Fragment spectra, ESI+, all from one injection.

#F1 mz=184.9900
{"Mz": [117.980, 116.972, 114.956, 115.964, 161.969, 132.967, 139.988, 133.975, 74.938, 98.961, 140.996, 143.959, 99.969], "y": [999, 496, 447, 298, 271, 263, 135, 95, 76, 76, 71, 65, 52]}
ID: Likely inorganic or metal-containing ion. (p = 0.80). RT = 7.7 min

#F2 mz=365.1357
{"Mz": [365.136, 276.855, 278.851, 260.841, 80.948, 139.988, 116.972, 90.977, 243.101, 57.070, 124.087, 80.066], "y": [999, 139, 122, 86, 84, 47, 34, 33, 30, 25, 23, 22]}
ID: Ion formula C20H22NaO5+; adduct and structure open. Another ion of the same compound would help confirm this. RT = 7.7 min

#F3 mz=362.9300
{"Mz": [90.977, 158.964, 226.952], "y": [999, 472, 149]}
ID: Reads as salt cluster ion (C2H9O10SNa6+). (p = 0.97). RT = 7.5 min

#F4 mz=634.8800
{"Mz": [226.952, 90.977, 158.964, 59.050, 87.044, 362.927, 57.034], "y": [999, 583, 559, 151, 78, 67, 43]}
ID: Likely inorganic or metal-containing ion. (p = 0.80). RT = 7.4 min

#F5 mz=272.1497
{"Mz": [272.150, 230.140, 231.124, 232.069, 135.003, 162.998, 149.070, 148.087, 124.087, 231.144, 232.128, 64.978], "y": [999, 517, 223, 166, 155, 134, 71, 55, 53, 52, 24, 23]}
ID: Ion formula probably C14H18N5O+. Another ion of the same compound would help confirm this. (p = 0.79). RT = 7.5 min.
Peak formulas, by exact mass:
  124.087: C6H10N3+
  148.087: C8H10N3+
  149.070: C8H9N2O+
  230.140: C12H16N5+
  231.124: C12H15N4O+
  272.150: C14H18N5O+ (precursor)

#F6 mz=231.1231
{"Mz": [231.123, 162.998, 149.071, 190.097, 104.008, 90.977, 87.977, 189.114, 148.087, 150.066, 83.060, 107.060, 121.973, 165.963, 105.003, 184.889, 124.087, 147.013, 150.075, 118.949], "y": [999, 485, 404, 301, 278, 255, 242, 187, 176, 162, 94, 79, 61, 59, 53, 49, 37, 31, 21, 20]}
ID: Ion formula C12H15N4O+; adduct and structure open. This scan alone may not settle the call. RT = 7.4 min

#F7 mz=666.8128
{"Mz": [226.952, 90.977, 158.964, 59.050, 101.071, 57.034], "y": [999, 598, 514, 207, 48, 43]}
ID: Likely inorganic or metal-containing ion. (p = 0.80). RT = 7.4 min

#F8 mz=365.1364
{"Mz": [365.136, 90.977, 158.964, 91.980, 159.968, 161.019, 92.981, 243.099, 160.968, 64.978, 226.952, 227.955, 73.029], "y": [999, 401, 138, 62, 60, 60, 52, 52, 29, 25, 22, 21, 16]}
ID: Ion formula C20H22NaO5+; adduct and structure open. Another ion of the same compound would help confirm this. RT = 7.6 min

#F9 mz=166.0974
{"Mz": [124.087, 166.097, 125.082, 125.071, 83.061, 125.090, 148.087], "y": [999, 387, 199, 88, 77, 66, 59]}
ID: Ion C8H12N3O+, likely [M+H]+ of C8H11N3O; structure open. (p = 0.90). RT = 7.5 min.
Peak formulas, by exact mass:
  83.061: C4H7N2+
  124.087: C6H10N3+
  125.071: C6H9N2O+
  148.087: C8H10N3+
  166.097: C8H12N3O+ (precursor)
Structure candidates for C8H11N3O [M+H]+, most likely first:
  N-(2,5-dimethylpyrimidin-4-yl)acetamide, CC(=O)Nc1nc(C)ncc1C (in silico), p=9%
  CC(=O)Nc1cnc(C)nc1C (in silico), p=4%
  CC(=O)Nc1nc(C)cnc1C (in silico), p=4%
  something else, p=83%

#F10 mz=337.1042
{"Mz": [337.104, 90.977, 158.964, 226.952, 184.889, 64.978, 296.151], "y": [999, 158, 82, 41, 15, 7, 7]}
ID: Ion formula C18H18NaO5+; adduct and structure open. Another ion of the same compound would help confirm this. RT = 7.5 min

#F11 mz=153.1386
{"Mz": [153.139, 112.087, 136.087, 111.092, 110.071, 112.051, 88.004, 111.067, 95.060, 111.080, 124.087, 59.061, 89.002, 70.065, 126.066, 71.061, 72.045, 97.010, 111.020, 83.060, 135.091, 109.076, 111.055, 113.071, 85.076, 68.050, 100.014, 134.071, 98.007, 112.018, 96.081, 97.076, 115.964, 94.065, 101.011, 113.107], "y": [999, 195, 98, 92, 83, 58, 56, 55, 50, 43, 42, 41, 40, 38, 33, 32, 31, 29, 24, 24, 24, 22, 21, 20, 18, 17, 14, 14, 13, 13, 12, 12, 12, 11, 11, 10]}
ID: Ion formula probably C9H17N2+. This scan alone may not settle the call. RT = 7.6 min

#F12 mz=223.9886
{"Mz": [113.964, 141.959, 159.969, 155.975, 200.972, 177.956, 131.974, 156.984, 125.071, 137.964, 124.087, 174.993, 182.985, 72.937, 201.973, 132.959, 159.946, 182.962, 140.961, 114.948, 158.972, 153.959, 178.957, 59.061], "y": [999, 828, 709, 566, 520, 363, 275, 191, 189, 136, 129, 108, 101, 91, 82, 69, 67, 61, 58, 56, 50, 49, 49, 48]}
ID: Likely inorganic or metal-containing ion. (p = 0.80). RT = 7.7 min

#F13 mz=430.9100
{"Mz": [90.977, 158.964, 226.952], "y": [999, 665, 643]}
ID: Likely inorganic or metal-containing ion. (p = 0.80). RT = 7.4 min

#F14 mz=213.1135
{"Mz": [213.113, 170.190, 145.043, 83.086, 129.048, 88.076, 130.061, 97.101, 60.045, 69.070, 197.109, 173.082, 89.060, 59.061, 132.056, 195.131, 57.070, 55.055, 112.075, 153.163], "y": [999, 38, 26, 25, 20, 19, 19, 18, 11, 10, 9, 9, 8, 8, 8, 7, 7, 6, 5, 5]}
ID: Ion formula probably C12H13N4+. Another ion of the same compound would help confirm this. RT = 7.5 min

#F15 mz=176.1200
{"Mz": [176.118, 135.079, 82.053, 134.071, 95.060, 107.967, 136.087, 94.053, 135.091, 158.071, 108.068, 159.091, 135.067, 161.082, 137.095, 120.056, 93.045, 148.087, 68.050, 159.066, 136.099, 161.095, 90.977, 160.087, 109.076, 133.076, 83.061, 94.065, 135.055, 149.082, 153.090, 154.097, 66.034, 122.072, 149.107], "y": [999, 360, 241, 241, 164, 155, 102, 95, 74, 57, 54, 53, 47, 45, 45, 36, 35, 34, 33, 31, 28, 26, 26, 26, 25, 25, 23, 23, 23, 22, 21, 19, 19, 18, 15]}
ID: Ion C10H14N3+, likely [M+H]+ of C10H13N3; structure open. (p = 0.87). RT = 7.7 min.
Peak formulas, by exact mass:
  66.034: C4H4N+
  68.050: C4H6N+
  83.061: C4H7N2+
  93.045: C5H5N2+
  94.053: C5H6N2+•
  94.065: C6H8N+
  95.060: C5H7N2+
  108.068: C6H8N2+•
  109.076: C6H9N2+
  120.056: C6H6N3+
  122.072: C6H8N3+
  133.076: C8H9N2+
  134.071: C7H8N3+
  135.079: C7H9N3+•
  135.091: C8H11N2+
  136.087: C7H10N3+
  137.095: C7H11N3+•
  148.087: C8H10N3+
  149.107: C9H13N2+
  159.091: C10H11N2+
  160.087: C9H10N3+
  176.118: C10H14N3+ (precursor)

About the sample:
Species: Homo sapiens
Mass spectrometer: Q Exactive
This injection: extract: ethanol-water (9:1); time: day 5; material: arm skin swab; method: C18 reverse phase, positive ESI, Q Exactive
